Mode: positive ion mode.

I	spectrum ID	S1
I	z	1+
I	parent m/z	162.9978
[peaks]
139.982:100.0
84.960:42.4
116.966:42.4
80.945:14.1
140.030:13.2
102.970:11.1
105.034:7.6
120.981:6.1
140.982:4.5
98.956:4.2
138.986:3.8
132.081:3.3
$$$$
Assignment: Reads as inorganic or metal-containing ion. This scan alone may not settle the call. Estimated probability 0.78. Retention 1.5 min.

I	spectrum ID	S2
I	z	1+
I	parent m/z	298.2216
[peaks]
89.060:100.0 [C4H9O2+]
253.164:68.1 [C11H25O6+ loss of C2H7N]
133.086:37.0 [C6H13O3+]
195.123:23.4 [C8H19O5+]
177.112:19.4
151.096:16.6 [C6H15O4+]
59.050:7.9 [C3H7O+]
147.101:7.9 [C7H15O3+]
103.075:7.3 [C5H11O2+]
107.070:5.2 [C4H11O3+]
87.044:3.6
254.168:3.3
$$$$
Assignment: Ion formula probably C13H32NO6+. Estimated probability 0.61. Retention 1.5 min.

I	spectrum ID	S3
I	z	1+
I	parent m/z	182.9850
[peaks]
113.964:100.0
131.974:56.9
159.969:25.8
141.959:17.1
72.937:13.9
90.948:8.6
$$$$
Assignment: Reads as inorganic or metal-containing ion. Estimated probability 0.80. Retention 1.6 min.

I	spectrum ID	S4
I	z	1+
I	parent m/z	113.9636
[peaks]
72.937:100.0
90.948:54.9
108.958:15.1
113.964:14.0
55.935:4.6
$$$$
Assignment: Likely iron adduct ion: FeC2H4NO+. Estimated probability 0.97. Retention 1.6 min.

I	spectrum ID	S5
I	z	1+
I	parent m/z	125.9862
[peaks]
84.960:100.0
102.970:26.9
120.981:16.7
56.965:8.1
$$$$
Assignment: Likely calcium adduct ion: CaC3H4NO2+. Estimated probability 0.65. Retention 1.6 min.

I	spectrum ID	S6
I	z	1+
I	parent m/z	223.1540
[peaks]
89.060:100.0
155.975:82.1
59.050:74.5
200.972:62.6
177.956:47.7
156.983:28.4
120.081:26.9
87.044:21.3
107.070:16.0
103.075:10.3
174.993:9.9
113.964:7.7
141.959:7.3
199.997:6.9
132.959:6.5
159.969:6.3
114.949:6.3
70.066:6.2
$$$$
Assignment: By mass alone: 120.081 C8H10N+, 107.070 C4H11O3+, 89.060 C4H9O2+, 70.066 C4H8N+, 59.050 C3H7O+. Possible markers: 120.081 (phenylalanine immonium), 89.060 (polyethylene glycol unit). Retention 1.6 min.

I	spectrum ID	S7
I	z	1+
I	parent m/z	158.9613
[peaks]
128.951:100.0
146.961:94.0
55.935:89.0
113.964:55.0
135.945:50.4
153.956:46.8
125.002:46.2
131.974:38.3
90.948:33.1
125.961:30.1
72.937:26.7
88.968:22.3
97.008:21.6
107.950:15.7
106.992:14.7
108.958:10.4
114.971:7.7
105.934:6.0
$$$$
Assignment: Reads as inorganic or metal-containing ion. Estimated probability 0.80. Retention 1.6 min.

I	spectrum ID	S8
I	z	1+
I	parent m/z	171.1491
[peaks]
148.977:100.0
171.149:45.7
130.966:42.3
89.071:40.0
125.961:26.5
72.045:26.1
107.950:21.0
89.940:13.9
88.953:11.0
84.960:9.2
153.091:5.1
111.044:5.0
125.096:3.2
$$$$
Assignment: Ion formula probably C9H19N2O+. Much of the strong signal is not assigned to this ion. Retention 1.6 min.

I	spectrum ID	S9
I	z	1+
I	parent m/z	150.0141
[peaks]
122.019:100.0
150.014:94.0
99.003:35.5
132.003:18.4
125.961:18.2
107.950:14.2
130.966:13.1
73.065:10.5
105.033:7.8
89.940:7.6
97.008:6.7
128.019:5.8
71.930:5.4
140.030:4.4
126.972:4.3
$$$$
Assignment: Losses from the precursor: H2O to 132.003, CO to 122.019. Retention 1.6 min.

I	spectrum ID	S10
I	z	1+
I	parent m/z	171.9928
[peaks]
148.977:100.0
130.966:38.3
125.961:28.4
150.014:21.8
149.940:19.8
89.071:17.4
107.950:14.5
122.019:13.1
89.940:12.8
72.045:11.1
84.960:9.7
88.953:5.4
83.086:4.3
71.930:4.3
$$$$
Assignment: Reads as inorganic or metal-containing ion. Estimated probability 0.80. Retention 1.7 min.

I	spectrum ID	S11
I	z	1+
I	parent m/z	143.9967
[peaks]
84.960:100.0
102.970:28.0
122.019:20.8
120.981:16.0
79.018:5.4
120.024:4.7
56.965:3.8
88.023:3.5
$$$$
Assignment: Reads as inorganic or metal-containing ion. Estimated probability 0.80. Retention 1.7 min.

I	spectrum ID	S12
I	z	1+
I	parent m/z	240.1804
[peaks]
89.060:100.0 [C4H9O2+ (*COCCOC)]
59.050:79.2 [C3H7O+]
223.153:36.8 [C10H23O5+ loss of NH3]
147.101:11.9 [C7H15O3+ (*CCOCCOCCOC)]
103.075:11.2 [C5H11O2+ (*CCOCCOC)]
217.956:10.5
155.975:10.2
165.112:9.2 [C7H17O4+ (*OCCOCCOCCOC)]
121.986:8.7
84.960:8.6
51.895:5.4
$$$$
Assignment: [M+NH4]+ of C10H22O5, probably Tetraglyme, COCCOCCOCCOCCOC. Class: Organooxygen compounds. This scan alone may not settle the call. Estimated probability 0.81. Retention 1.7 min.
Chance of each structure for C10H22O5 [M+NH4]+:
- 0.81 Tetraglyme, COCCOCCOCCOCCOC
- 0.19 other

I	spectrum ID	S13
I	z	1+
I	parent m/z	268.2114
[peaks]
89.060:100.0 [C4H9O2+]
223.154:77.7 [C10H23O5+ loss of C2H7N]
59.050:67.1 [C3H7O+]
103.075:41.9 [C5H11O2+]
147.101:30.6 [C7H15O3+]
165.112:25.7 [C7H17O4+]
103.039:21.6 [C4H7O3+]
107.070:11.2 [C4H11O3+]
74.060:9.8
224.158:8.8
87.044:4.7 [C4H7O2+]
120.080:3.5
161.117:3.3
117.091:3.2
$$$$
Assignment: Ion formula probably C12H30NO5+. This spectrum alone may not be enough to confirm it. Estimated probability 0.63. Retention 1.7 min.

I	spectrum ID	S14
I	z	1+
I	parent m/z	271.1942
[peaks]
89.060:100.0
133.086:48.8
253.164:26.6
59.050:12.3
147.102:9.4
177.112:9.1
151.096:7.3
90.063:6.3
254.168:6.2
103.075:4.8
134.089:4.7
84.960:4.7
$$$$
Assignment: Ion formula probably C11H28NO6+. What was isolated is the M+1 isotope of that ion. Estimated probability 0.51. Retention 1.7 min.

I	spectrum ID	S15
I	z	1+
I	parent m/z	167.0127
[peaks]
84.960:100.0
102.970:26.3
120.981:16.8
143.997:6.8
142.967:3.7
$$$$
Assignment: Reads as inorganic or metal-containing ion. Estimated probability 0.80. Retention 1.7 min.

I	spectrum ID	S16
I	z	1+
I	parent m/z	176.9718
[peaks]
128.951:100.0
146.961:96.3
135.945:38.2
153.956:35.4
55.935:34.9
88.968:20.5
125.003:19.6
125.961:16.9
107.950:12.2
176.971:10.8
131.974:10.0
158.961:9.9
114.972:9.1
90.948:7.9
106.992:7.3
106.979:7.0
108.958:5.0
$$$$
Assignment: Reads as inorganic or metal-containing ion. Estimated probability 0.80. Retention 1.8 min.

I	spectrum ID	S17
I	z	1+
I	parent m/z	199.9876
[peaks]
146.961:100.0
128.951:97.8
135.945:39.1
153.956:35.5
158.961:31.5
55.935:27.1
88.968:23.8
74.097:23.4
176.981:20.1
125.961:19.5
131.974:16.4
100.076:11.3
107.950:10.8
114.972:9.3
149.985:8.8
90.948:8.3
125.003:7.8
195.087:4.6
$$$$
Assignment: Reads as inorganic or metal-containing ion. Estimated probability 0.80. Retention 1.8 min.

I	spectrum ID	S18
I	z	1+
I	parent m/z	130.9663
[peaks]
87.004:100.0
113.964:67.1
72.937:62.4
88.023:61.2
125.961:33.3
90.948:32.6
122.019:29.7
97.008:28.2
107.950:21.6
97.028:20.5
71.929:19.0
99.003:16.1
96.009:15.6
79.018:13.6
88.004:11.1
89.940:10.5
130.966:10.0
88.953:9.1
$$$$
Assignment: Likely iron adduct ion: FeC2H5NO2+. Estimated probability 0.97. Retention 1.9 min.

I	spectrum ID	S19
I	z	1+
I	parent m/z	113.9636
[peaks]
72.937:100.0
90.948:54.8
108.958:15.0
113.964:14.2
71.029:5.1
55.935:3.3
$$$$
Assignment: Likely iron adduct ion: FeC2H4NO+. Estimated probability 0.97. Retention 2.1 min.

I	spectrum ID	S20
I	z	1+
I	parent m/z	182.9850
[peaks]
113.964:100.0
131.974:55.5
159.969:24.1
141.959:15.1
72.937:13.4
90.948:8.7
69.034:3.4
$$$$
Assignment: Reads as inorganic or metal-containing ion. Estimated probability 0.80. Retention 2.1 min.

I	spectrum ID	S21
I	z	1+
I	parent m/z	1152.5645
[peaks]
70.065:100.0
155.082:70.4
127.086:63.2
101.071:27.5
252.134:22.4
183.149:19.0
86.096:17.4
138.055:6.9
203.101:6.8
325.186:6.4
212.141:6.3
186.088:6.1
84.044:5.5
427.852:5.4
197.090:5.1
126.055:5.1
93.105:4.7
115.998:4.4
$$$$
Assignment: By mass alone: 155.082 C7H11N2O2+, 138.055 C7H8NO2+, 127.086 C6H11N2O+, 126.055 C6H8NO2+, 101.071 C4H9N2O+, 86.096 C5H12N+, 84.044 C4H6NO+, 70.065 C4H8N+. Possible markers: 86.096 (leucine or isoleucine immonium), 70.065 (proline immonium). Retention 2.1 min.

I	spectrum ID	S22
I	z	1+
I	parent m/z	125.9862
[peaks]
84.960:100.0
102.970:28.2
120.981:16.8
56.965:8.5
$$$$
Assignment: Likely calcium adduct ion: CaC3H4NO2+. Estimated probability 0.65. Retention 2.1 min.

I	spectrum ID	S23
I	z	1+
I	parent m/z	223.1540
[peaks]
59.050:100.0 [C3H7O+]
103.075:61.5 [C5H11O2+]
89.060:57.1 [C4H9O2+]
73.065:41.4 [C4H9O+]
117.091:28.6 [C6H13O2+]
133.086:18.3 [C6H13O3+ loss of C4H10O2]
155.975:12.8
177.956:8.7
200.972:7.3
223.154:6.8 [precursor]
147.101:6.1 [C7H15O3+ loss of C3H8O2]
120.081:4.2
156.983:4.2
70.065:3.7
176.981:3.4
$$$$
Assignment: Ion C10H23O5+, likely [M+H]+ of C10H22O5; structure open. Estimated probability 1.00. Retention 2.1 min.
Chance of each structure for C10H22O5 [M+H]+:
- 0.30 Tetraglyme, COCCOCCOCCOCCOC
- 0.03 3,6,9,12-Tetraoxatetradecan-1-ol, CCOCCOCCOCCOCCO
- 0.67 other

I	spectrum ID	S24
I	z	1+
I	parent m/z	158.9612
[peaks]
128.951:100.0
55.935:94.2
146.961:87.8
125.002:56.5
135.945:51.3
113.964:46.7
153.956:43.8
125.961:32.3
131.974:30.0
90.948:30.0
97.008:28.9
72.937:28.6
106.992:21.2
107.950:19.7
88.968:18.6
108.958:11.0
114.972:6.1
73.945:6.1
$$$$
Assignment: Reads as inorganic or metal-containing ion. Estimated probability 0.80. Retention 2.1 min.

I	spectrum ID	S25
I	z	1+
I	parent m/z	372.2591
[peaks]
89.060:100.0 [C4H9O2+]
133.086:90.8 [C6H13O3+]
70.065:81.2
327.201:57.3 [C14H31O8+ loss of C2H7N]
177.112:23.9 [C8H17O4+]
372.259:8.9 [precursor]
110.071:8.5
129.102:4.7
71.069:4.3
84.045:3.9
127.087:3.8
$$$$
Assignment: Ion formula probably C16H38NO8+. Class: Organooxygen compounds. Estimated probability 0.87. Retention 2.2 min.

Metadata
Species: Homo sapiens
Instrument: Q Exactive
Preparation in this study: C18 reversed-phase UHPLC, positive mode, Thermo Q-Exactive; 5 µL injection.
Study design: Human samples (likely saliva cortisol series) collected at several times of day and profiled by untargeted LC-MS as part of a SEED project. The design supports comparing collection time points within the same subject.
Sample metadata: method: C18 reversed-phase, positive mode, Q Exactive; time: 19:00
Dataset: SEED - - part 1 Jan 2018
